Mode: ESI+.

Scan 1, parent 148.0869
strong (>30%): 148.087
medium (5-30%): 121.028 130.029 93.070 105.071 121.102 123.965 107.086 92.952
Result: Best ion formula, uncertain: C8H10N3+. Retention time: 8.0 min.

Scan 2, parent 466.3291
strong (>30%): 294.315 [C20H40N+] 312.325
medium (5-30%): 466.328 [precursor] 448.316 84.081 [C5H10N+] 295.320 442.813 394.483 187.990 92.859
Result: C23H49NO6P+; most likely C23H48NO6P as [M+H]+. No structure assigned. A better scan would help confirm this. Retention time: 7.0 min.

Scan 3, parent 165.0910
strong (>30%): 165.091 [precursor]
medium (5-30%): 137.096 [C9H13O+] 115.964 109.101 [C8H13+] 133.975 124.087 119.086 [C9H11+] 116.972 148.087 67.055 [C5H7+]
weak (<5%): 107.061 113.964 122.073 83.061 81.070 [C6H9+] 95.086 [C7H11+] 131.975 138.100
Result: Best ion formula, uncertain: C10H13O2+. Retention time: 7.6 min.

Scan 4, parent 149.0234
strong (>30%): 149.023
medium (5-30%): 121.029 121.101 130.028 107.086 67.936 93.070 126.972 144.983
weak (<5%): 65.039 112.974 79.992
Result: Best ion formula, uncertain: C8H5O3+. Retention time: 7.0 min.

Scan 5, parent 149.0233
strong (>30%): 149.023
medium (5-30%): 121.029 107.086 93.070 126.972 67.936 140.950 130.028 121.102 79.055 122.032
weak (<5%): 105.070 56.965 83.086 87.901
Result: Best ion formula, uncertain: C8H5O3+. Retention time: 7.6 min.

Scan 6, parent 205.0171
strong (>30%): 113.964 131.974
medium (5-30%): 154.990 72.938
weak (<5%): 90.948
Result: Reads as inorganic or metal-containing ion. Retention time: 7.7 min.

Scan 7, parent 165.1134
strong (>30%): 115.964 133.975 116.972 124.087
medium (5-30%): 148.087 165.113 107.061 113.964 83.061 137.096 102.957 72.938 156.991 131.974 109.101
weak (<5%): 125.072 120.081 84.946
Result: Best ion formula, uncertain: C8H13N4+. Some main peaks are unassigned, so the spectrum may be mixed. Retention time: 8.0 min.

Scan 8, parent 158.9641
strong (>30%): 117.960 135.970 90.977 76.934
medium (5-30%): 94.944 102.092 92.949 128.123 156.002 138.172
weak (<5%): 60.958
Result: Reads as inorganic or metal-containing ion. Retention time: 8.1 min.

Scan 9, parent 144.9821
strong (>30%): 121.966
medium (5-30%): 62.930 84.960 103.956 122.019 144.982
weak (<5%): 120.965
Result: Likely iron adduct ion: FeC3H7NO2+. Retention time: 7.2 min.

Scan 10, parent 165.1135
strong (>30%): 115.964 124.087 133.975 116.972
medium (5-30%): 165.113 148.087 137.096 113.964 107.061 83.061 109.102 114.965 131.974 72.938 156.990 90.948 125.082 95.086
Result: Best ion formula, uncertain: C8H13N4+. Retention time: 7.3 min.

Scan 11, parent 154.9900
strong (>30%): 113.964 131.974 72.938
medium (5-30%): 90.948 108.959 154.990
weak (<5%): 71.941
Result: Reads as inorganic or metal-containing ion. Retention time: 7.9 min.

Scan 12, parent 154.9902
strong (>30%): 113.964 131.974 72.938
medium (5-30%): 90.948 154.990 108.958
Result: Reads as inorganic or metal-containing ion. Retention time: 7.4 min.

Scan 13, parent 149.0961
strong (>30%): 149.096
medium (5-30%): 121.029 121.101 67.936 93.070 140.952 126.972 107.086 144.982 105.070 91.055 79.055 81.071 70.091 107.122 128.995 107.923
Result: Ion formula C10H13O+; adduct and structure open. Retention time: 7.0 min.

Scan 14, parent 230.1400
strong (>30%): 230.140 [precursor]
medium (5-30%): 148.087 [C8H10N3+] 124.087 [C6H10N3+]
weak (<5%): 136.020
Result: Best ion formula, uncertain: C12H16N5+. Retention time: 7.7 min.

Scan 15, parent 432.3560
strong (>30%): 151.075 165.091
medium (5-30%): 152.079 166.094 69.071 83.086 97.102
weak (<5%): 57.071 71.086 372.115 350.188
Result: Small ions: 97.102 C7H13+, 83.086 C6H11+, 69.071 C5H9+. Retention time: 7.5 min.

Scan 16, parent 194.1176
strong (>30%): 194.118 [precursor] 135.044 [C8H7O2+]
medium (5-30%): 58.066 [C3H8N+]
weak (<5%): 129.979 107.049 [C7H7O+] 162.983
Result: Tentatively (4-carboxyphenyl)methyl-trimethylazanium, C[N+](C)(C)Cc1ccc(C(=O)O)cc1 (C11H16NO2, [M]+). Retention time: 7.6 min.
Chance of each structure for C11H16NO2 [M]+: (4-carboxyphenyl)methyl-trimethylazanium, C[N+](C)(C)Cc1ccc(C(=O)O)cc1 0.58 | (3-carboxyphenyl)methyl-trimethylazanium, C[N+](C)(C)Cc1cccc(C(=O)O)c1 0.06 | other 0.36

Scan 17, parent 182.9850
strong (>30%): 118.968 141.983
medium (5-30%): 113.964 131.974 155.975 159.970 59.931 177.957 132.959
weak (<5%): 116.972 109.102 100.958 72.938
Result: Reads as inorganic or metal-containing ion. Retention time: 7.9 min.

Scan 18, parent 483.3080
strong (>30%): 483.307 [precursor] 383.255 [C23H36NaO3+]
medium (5-30%): 123.042 [C5H8NaO2+]
weak (<5%): 250.780 105.960
Result: Best ion formula, uncertain: C28H44NaO5+. This ion alone may not settle the call. Retention time: 7.0 min.

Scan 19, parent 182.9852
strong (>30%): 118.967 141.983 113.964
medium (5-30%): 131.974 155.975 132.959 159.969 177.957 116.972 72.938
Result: Reads as inorganic or metal-containing ion. Retention time: 7.4 min.

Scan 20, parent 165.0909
strong (>30%): 165.091 [precursor]
medium (5-30%): 137.096 [C9H13O+] 115.964 109.101 [C8H13+] 67.055 [C5H7+] 119.086 [C9H11+] 81.070 [C6H9+] 133.975 116.972 148.087
weak (<5%): 147.117 124.087 95.086 [C7H11+] 107.061 83.061 105.070 [C8H9+] 122.073 91.055 [C7H7+]
Result: C10H13O2+; most likely C10H12O2 as [M+H]+. No structure assigned. Retention time: 7.1 min.
Chance of each structure for C10H12O2 [M+H]+: CC1=C2CCC(C)C=C2OC1=O 0.16 | 2,4,6-trimethylbenzoic acid, Cc1cc(C)c(C(=O)O)c(C)c1 0.08 | 3,5,5-trimethyl-4H-cyclopenta[b]furan-2-one, CC1=C2CC(C)(C)C=C2OC1=O 0.04 | 3,7-dimethyl-5,6-dihydro-4H-1-benzofuran-2-one, CC1=C2OC(=O)C(C)=C2CCC1 0.03 | other 0.69

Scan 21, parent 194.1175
strong (>30%): 194.117 [precursor] 135.044 [C8H7O2+]
medium (5-30%): 58.066 [C3H8N+]
weak (<5%): 95.049 [C6H7O+] 107.049 [C7H7O+] 73.882 109.101
Result: Tentatively (4-carboxyphenyl)methyl-trimethylazanium, C[N+](C)(C)Cc1ccc(C(=O)O)cc1 (C11H16NO2, [M]+). Retention time: 7.0 min.
Chance of each structure for C11H16NO2 [M]+: (4-carboxyphenyl)methyl-trimethylazanium, C[N+](C)(C)Cc1ccc(C(=O)O)cc1 0.58 | (3-carboxyphenyl)methyl-trimethylazanium, C[N+](C)(C)Cc1cccc(C(=O)O)c1 0.06 | other 0.36

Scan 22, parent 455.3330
strong (>30%): 455.334 [precursor] 115.037 [C3H8NaO3+]
weak (<5%): 363.284 151.999 204.835 109.101 [C8H13+] 221.017 68.993 94.950 80.005 96.133
Result: Ion formula C24H48NaO6+; adduct and structure open. A better scan would help confirm this. Retention time: 7.0 min.

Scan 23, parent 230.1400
strong (>30%): 230.140 [precursor]
medium (5-30%): 148.087 [C8H10N3+] 124.087 [C6H10N3+]
weak (<5%): 153.981 88.977 189.113 83.975
Result: Ion formula C12H16N5+; adduct and structure open. A better scan would help confirm this. Retention time: 7.2 min.

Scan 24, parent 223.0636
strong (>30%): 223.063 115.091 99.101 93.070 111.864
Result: Reads as inorganic or metal-containing ion. A better scan would help confirm this. Retention time: 7.5 min.

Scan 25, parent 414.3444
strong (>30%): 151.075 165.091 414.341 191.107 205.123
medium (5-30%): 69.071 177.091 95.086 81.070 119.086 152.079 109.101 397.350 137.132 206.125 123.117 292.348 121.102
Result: Tentatively CC(C)=CCCC(C)CCCC(C)=CCCC1(C)CCc2cc(O)c(C)c(C)c2O1 or a related isomer (C28H44O2, [M+H]+). The selected precursor is its M+1 isotope peak. Retention time: 7.7 min.

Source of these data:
Organism or sample type: Rattus norvegicus
Acquired on: Q Exactive
Study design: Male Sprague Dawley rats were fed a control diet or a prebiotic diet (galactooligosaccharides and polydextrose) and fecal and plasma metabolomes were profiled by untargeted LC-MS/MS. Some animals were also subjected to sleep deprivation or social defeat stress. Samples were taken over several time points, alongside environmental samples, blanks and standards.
Sample metadata: extract: methanol-water methanol-water (1:1); time: time point 2; latitude and longitude as deposited: 42.06 N, 87.67 W; method: C18 reverse phase, positive mode, Q Exactive; strain: Sprague Dawley; treatment: prebiotic diet (GOS and polydextrose); material: feces
Data set: ONR Primary - Stool and Plasma
